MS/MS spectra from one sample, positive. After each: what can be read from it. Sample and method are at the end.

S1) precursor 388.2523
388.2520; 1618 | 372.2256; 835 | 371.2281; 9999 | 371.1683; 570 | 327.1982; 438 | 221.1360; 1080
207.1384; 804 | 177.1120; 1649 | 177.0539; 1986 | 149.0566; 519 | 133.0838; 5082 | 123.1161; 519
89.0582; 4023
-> [M+NH4]+ of C16H34O9, probably Octaethylene glycol, OCCOCCOCCOCCOCCOCCOCCOCCO. (p = 0.87). Retention 107 s.
Structure candidates for C16H34O9 [M+NH4]+, most likely first: Octaethylene glycol, OCCOCCOCCOCCOCCOCCOCCOCCO, p=87% | other, p=13%
Peaks: 388.2520 C16H38NO9+ (precursor) | 371.2281 C16H35O9+ (loss of NH3) | 327.1982 C14H31O8+ (piece *OCCOCCOCCOCCOCCOCCOCCO) | 207.1384 C13H19O2+ | 177.1120 C8H17O4+ (piece *CCOCCOCCOCCO) | 177.0539 C10H9O3+ | 123.1161 C9H15+ | 89.0582 C4H9O2+ (piece *CCOCCO)

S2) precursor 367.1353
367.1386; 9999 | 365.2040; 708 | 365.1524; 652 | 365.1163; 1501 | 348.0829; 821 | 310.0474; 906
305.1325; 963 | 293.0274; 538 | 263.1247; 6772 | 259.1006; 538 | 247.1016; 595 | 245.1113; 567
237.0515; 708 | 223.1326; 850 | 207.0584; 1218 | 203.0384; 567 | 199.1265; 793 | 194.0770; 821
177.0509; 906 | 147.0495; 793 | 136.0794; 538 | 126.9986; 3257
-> Ion formula probably C16H24NaO8+. (p = 0.59). Retention 109 s.
Peaks: 367.1386 C16H24NaO8+ (precursor) | 305.1325 C15H22NaO5+ (loss of CH2O3) | 263.1247 C13H20NaO4+ | 223.1326 C13H19O3+ | 177.0509 C8H10NaO3+ | 126.9986 C3H4NaO4+

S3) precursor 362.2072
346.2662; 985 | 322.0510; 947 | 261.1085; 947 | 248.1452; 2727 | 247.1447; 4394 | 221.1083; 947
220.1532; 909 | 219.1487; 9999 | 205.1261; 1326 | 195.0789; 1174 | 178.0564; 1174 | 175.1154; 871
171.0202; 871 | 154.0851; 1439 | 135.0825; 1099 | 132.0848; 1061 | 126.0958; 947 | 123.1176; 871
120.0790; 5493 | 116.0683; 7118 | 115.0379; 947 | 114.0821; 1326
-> Ion formula probably C19H28N3O4+. (p = 0.69). Retention 105 s.
Structure candidates for C19H27N3O4 [M+H]+, most likely first: Phe-Val-Pro, CC(C)C(NC(=O)C(N)Cc1ccccc1)C(=O)N1CCCC1C(=O)O, p=31% | Val-Phe-Pro, CC(C)C(N)C(=O)NC(Cc1ccccc1)C(=O)N1CCCC1C(=O)O, p=15% | CCCC(N)C(=O)NC(Cc1ccccc1)C(=O)N1CCCC1C(=O)O (in silico), p=3% | other, p=51%
Peaks: 247.1447 C14H19N2O2+ | 219.1487 C13H19N2O+ | 195.0789 C14H11O+ | 154.0851 C8H12NO2+ | 123.1176 C9H15+ | 120.0790 C8H10N+ | 115.0379 C5H7O3+

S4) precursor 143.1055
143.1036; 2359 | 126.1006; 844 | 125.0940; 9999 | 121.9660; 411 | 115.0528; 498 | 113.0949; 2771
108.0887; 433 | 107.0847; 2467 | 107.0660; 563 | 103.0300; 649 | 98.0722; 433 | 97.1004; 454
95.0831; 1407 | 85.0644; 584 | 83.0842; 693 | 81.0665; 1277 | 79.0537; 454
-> Composition C8H15O2+; not identified further. This scan alone may not settle the call. Retention 101 s.

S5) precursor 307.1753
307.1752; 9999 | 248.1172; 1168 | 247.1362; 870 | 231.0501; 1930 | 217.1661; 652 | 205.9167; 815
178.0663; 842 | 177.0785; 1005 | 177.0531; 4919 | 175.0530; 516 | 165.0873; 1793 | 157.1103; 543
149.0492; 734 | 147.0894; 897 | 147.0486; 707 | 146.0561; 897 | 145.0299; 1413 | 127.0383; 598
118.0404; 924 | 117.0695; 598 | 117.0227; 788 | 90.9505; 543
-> Ion formula probably C15H23N4O3+. This scan alone may not settle the call. Retention 103 s.

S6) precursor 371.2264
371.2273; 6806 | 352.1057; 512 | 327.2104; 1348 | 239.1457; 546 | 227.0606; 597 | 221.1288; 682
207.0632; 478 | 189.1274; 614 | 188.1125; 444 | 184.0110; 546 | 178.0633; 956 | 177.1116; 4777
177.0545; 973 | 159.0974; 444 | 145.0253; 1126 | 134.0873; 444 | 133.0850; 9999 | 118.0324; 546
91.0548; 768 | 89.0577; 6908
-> Ion formula probably C16H35O9+. This scan alone may not settle the call. (p = 0.83). Retention 106 s.
Peaks: 371.2273 C16H35O9+ (precursor) | 189.1274 C13H17O+ | 177.1116 C8H17O4+ | 177.0545 C10H9O3+ | 133.0850 C6H13O3+ | 91.0548 C7H7+

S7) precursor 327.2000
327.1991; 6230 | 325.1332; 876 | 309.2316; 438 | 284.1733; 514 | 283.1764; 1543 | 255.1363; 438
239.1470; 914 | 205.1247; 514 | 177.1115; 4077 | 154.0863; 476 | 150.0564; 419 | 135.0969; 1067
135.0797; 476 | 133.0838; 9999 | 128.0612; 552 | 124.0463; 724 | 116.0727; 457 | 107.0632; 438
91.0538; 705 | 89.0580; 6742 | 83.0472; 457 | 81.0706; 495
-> Ion formula probably C14H31O8+. This scan alone may not settle the call. Much of the strong signal is not assigned to this ion. Retention 97 s.

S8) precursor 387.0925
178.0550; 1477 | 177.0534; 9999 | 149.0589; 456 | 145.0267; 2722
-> [M+H]+ of C16H18O11; best candidate, uncertain: O-Feruloylgalactaric acid, COc1cc(C=CC(=O)OC(C(=O)O)C(O)C(O)C(O)C(=O)O)ccc1O. (p = 0.50). Retention 98 s.
Structure candidates for C16H18O11 [M+H]+, most likely first: O-Feruloylgalactaric acid, COc1cc(C=CC(=O)OC(C(=O)O)C(O)C(O)C(O)C(=O)O)ccc1O, p=50% | other, p=50%
Peaks: 177.0534 C10H9O3+ | 149.0589 C9H9O2+ | 145.0267 C9H5O2+

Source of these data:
Sample origin: Citrus sinensis
MS platform: maXis 4G
Run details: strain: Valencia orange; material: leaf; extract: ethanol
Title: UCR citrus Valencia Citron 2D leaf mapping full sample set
